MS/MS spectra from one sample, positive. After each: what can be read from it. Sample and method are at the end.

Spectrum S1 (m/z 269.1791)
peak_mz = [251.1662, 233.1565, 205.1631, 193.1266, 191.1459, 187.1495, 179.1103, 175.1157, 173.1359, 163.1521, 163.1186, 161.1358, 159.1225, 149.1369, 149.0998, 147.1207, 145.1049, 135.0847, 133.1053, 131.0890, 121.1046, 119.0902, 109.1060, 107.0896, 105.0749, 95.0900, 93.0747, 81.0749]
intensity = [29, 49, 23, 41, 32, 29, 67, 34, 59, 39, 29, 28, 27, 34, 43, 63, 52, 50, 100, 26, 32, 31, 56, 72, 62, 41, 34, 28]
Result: Neutral losses: 2 H2O to 233.1565, CH2O2 + H2O to 205.1631. It comes off at 3.2 min.

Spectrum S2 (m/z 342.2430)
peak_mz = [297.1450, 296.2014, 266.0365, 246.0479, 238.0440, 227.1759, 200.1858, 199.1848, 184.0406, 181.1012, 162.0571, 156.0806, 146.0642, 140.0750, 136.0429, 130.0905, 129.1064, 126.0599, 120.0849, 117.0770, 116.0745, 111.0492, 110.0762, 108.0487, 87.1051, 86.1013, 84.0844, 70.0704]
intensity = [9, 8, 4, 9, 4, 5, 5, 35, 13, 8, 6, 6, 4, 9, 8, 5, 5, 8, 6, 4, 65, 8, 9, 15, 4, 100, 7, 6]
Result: Tentative composition C17H32N3O4+. Much of the strong signal is not assigned to this ion. It comes off at 3.2 min.

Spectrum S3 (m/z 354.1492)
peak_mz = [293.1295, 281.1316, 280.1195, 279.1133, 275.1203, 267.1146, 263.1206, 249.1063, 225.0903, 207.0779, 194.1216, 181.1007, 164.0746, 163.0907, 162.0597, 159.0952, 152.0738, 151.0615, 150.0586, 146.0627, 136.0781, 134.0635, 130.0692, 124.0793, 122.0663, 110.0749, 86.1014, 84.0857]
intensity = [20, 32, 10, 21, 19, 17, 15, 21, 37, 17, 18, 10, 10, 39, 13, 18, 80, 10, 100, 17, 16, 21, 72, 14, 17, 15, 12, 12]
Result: Tentative composition C19H20N3O4+. This scan alone may not settle the call. Much of the strong signal is not assigned to this ion. It comes off at 3.2 min.

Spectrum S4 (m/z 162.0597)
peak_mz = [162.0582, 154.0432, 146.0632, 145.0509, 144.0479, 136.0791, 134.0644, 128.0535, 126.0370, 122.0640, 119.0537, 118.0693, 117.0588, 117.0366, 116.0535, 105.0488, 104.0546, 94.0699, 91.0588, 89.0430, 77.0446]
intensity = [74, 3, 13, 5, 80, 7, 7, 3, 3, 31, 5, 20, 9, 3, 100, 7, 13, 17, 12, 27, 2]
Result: Tentative composition C6H12NO2S+. This scan alone may not settle the call. It comes off at 3.3 min.
Assigned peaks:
m/z 162.0582 C6H12NO2S+ (precursor)
m/z 144.0479 C6H10NOS+ (H2O lost)
m/z 134.0644 C5H12NOS+ (CO lost)
m/z 119.0537 C5H11OS+ (HNCO lost)
m/z 118.0693 C5H12NS+ (CO2 lost)
m/z 116.0535 C5H10NS+ (CH2O2 lost)
m/z 104.0546 C4H10NS+ (C2H2O2 lost)
m/z 91.0588 C4H11S+ (C2HNO2 lost)
m/z 89.0430 C4H9S+ (C2H3NO2 lost)

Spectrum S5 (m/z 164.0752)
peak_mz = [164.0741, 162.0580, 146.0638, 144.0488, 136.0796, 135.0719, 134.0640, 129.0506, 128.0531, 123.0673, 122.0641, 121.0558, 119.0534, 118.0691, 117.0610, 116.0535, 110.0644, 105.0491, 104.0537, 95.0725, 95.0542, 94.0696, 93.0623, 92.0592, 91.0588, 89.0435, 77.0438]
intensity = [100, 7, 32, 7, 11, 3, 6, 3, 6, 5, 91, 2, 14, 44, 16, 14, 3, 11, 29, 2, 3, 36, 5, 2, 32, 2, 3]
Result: Tentative composition C6H14NO2S+. This scan alone may not settle the call. It comes off at 3.3 min.
Assigned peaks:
m/z 164.0741 C6H14NO2S+ (precursor)
m/z 146.0638 C6H12NOS+ (H2O lost)
m/z 136.0796 C5H14NOS+ (CO lost)
m/z 134.0640 C5H12NOS+ (CH2O lost)
m/z 128.0531 C6H10NS+ (2 H2O lost)
m/z 122.0641 C4H12NOS+ (C2H2O lost)
m/z 119.0534 C5H11OS+ (CH3NO lost)
m/z 118.0691 C5H12NS+ (CH2O2 lost)
m/z 116.0535 C5H10NS+ (CH4O2 lost)
m/z 104.0537 C4H10NS+ (C2H4O2 lost)
m/z 91.0588 C4H11S+ (C2H3NO2 lost)

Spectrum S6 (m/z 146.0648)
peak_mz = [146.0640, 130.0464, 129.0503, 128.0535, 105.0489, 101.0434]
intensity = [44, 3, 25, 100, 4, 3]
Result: Ion C6H12NOS+, likely [M+H]+ of C6H11NOS; structure open. This scan alone may not settle the call. It comes off at 3.4 min.
Assigned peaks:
m/z 146.0640 C6H12NOS+ (precursor)
m/z 128.0535 C6H10NS+ (H2O lost)

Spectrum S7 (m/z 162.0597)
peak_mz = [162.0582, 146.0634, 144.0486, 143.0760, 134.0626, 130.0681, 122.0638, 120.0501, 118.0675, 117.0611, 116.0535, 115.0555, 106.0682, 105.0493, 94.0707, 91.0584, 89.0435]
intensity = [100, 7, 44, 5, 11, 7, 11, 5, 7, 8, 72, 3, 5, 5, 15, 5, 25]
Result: Tentative composition C6H12NO2S+. This scan alone may not settle the call. It comes off at 3.5 min.
Assigned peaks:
m/z 162.0582 C6H12NO2S+ (precursor)
m/z 144.0486 C6H10NOS+ (H2O lost)
m/z 116.0535 C5H10NS+ (CH2O2 lost)
m/z 106.0682 C4H12NS+ (C2O2 lost)
m/z 91.0584 C4H11S+ (C2HNO2 lost)
m/z 89.0435 C4H9S+ (C2H3NO2 lost)

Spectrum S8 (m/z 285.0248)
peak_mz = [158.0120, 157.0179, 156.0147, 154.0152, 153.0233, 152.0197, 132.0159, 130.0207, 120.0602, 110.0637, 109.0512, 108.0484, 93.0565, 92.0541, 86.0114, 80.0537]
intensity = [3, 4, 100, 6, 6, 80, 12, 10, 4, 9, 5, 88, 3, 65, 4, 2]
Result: Tentative composition C10H10ClN4O2S+. Much of the strong signal is not assigned to this ion. It comes off at 3.5 min.

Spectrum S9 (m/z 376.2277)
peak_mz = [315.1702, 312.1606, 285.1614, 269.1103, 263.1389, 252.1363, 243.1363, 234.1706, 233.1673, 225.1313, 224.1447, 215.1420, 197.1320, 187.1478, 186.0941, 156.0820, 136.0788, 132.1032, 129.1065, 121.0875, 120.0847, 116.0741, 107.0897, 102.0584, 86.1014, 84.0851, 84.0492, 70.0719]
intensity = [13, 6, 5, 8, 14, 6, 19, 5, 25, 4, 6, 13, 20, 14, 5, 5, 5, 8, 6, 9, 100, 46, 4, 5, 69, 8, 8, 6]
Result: Tentative composition C20H30N3O4+. This scan alone may not settle the call. Much of the strong signal is not assigned to this ion. It comes off at 3.5 min.

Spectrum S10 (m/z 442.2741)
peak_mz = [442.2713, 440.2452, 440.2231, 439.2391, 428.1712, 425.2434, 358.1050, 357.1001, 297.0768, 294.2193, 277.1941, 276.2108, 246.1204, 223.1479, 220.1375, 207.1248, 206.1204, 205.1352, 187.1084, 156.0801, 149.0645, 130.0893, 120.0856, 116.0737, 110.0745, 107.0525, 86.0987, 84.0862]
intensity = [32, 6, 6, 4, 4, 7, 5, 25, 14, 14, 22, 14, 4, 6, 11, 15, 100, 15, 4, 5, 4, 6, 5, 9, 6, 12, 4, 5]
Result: Tentative composition C25H36N3O4+. It comes off at 3.5 min.
Chance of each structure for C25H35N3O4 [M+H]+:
NCCCCN(CCCNC(=O)CCc1ccc(O)cc1)C(=O)CCc1ccc(O)cc1 (in silico): 12%
O=C(CCc1ccc(O)cc1)NCCCCNCCCNC(=O)CCc1ccc(O)cc1 (in silico): 3%
other: 85%
Assigned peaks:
m/z 442.2713 C25H36N3O4+ (precursor)
m/z 425.2434 C25H33N2O4+ (NH3 lost)
m/z 294.2193 C16H28N3O2+ (C9H8O2 lost)
m/z 277.1941 C16H25N2O2+ (C9H11NO2 lost)
m/z 223.1479 C17H19+
m/z 206.1204 C12H16NO2+
m/z 205.1352 C12H17N2O+

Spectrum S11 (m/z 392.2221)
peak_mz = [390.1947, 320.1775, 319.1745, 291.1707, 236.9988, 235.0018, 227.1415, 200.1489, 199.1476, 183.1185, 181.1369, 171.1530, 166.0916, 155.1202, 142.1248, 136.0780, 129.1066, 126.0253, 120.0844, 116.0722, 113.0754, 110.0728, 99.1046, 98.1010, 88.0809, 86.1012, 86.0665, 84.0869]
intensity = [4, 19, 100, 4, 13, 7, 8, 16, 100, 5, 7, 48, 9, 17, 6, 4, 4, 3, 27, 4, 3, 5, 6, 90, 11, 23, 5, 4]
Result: No annotation. It comes off at 3.5 min.

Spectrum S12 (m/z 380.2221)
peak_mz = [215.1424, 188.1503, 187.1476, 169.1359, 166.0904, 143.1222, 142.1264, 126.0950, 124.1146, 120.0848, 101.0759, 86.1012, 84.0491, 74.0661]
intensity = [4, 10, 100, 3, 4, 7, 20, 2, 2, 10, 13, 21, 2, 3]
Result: Ion C19H30N3O5+, likely [M+H]+ of C19H29N3O5; structure open. Class: Polypeptides. It comes off at 3.5 min.
Chance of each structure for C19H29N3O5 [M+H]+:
Thr-Leu-Phe, CC(C)CC(NC(=O)C(N)C(C)O)C(=O)NC(Cc1ccccc1)C(=O)O: 12%
Thr-Ile-Phe, CCC(C)C(NC(=O)C(N)C(C)O)C(=O)NC(Cc1ccccc1)C(=O)O: 11%
other: 77%
Assigned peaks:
m/z 187.1476 C14H19+ (C5H11N3O5 lost)

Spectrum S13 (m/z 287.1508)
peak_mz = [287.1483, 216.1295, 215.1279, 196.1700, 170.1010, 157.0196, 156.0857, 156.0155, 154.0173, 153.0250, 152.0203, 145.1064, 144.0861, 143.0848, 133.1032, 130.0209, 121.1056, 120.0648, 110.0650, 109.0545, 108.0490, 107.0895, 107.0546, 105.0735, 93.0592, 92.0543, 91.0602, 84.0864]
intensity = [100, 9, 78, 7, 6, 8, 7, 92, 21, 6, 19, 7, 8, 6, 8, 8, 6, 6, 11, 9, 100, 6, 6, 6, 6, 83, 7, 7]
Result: Tentative composition C12H24NaO6+. This scan alone may not settle the call. Much of the strong signal is not assigned to this ion. It comes off at 3.6 min.

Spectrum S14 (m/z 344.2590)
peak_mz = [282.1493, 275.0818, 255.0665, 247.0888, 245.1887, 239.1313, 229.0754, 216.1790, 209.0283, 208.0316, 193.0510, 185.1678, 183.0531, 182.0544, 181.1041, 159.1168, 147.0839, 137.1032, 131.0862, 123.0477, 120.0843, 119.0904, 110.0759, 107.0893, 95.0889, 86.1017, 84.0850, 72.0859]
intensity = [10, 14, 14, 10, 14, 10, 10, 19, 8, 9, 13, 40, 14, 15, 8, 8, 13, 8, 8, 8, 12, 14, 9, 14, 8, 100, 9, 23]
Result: Tentative composition C17H34N3O4+. This scan alone may not settle the call. Much of the strong signal is not assigned to this ion. It comes off at 3.6 min.

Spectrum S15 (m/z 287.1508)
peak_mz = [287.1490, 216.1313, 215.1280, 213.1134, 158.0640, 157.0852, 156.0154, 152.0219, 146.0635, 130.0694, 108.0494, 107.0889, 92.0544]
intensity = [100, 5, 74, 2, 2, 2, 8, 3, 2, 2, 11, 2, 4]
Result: Ion C12H24NaO6+, likely [M+Na]+ of C12H24O6; structure open. Class: Carboxylic acids and derivatives. This scan alone may not settle the call. It comes off at 3.6 min.
Chance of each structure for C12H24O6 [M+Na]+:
3-[2-[2-(2-propoxyethoxy)ethoxy]ethoxy]propanoic acid, CCCOCCOCCOCCOCCC(=O)O: 35%
other: 65%

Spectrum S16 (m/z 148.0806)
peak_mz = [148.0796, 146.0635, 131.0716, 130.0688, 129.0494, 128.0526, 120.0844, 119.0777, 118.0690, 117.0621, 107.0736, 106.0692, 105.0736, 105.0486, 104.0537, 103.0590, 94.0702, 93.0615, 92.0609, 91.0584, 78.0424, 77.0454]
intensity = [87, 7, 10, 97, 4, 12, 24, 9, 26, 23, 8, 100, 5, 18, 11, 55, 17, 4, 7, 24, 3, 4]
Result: Tentative composition C6H14NOS+. This scan alone may not settle the call. It comes off at 3.6 min.
Assigned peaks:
m/z 148.0796 C6H14NOS+ (precursor)
m/z 130.0688 C6H12NS+ (H2O lost)
m/z 120.0844 C5H14NS+ (CO lost)
m/z 118.0690 C5H12NS+ (CH2O lost)
m/z 106.0692 C4H12NS+ (C2H2O lost)
m/z 105.0736 C5H13S+ (HNCO lost)
m/z 104.0537 C4H10NS+ (C2H4O lost)
m/z 103.0590 C5H11S+ (CH3NO lost)
m/z 91.0584 C4H11S+ (C2H3NO lost)

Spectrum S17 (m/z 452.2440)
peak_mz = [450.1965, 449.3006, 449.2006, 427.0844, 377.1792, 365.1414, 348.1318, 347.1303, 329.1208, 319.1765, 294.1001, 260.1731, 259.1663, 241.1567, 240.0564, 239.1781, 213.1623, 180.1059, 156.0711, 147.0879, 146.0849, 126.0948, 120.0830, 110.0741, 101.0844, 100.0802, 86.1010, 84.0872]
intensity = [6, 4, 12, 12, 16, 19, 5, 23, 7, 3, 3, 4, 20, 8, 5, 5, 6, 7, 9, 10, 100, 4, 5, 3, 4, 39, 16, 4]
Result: The ion is C22H34N3O7+. This scan alone may not settle the call. Much of the strong signal is not assigned to this ion. It comes off at 3.7 min.

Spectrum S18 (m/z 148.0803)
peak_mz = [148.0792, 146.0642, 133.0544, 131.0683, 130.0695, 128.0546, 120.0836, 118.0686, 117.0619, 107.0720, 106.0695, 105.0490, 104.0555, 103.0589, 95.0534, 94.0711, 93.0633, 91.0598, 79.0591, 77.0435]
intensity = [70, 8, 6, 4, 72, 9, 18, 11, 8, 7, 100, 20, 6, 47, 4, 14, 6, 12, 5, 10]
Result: Tentative composition C6H14NOS+. This scan alone may not settle the call. It comes off at 3.7 min.
Assigned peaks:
m/z 148.0792 C6H14NOS+ (precursor)
m/z 130.0695 C6H12NS+ (H2O lost)
m/z 120.0836 C5H14NS+ (CO lost)
m/z 118.0686 C5H12NS+ (CH2O lost)
m/z 106.0695 C4H12NS+ (C2H2O lost)
m/z 103.0589 C5H11S+ (CH3NO lost)
m/z 77.0435 C3H9S+ (C3H5NO lost)

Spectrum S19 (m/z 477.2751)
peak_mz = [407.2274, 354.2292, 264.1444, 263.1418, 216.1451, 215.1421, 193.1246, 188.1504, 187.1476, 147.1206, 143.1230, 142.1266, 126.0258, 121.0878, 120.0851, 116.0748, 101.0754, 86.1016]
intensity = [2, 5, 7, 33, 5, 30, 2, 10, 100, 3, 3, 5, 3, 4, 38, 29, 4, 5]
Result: Ion C24H37N4O6+, likely [M+H]+ of C24H36N4O6; structure open. This scan alone may not settle the call. It comes off at 3.7 min.
Chance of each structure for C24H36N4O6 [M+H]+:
CC(C)CC(NC(=O)C(N)C(C)O)C(=O)NC(Cc1ccccc1)C(=O)N1CCCC1C(=O)O (in silico): 6%
CCC(C)C(NC(=O)C(N)C(C)O)C(=O)NC(Cc1ccccc1)C(=O)N1CCCC1C(=O)O (in silico): 5%
other: 89%
Assigned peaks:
m/z 354.2292 C19H32NO5+ (C5H5N3O lost)
m/z 263.1418 C14H19N2O3+
m/z 215.1421 C10H19N2O3+
m/z 187.1476 C14H19+

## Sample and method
Sample origin: Mus musculus
MS platform: impact
Preparation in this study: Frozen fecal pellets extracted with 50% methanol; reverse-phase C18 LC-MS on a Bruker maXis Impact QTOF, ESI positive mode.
Health: Chagas disease (infected)
Method: LC-MS C18 positive ESI, maXis Impact
Material: feces
Time: day 90 post-infection
Latitude and longitude as deposited: 32.84 N, 117.26 W
Infection phase: post
Extract: 50% methanol
Treatment: Trypanosoma cruzi infection (CL+Luc)
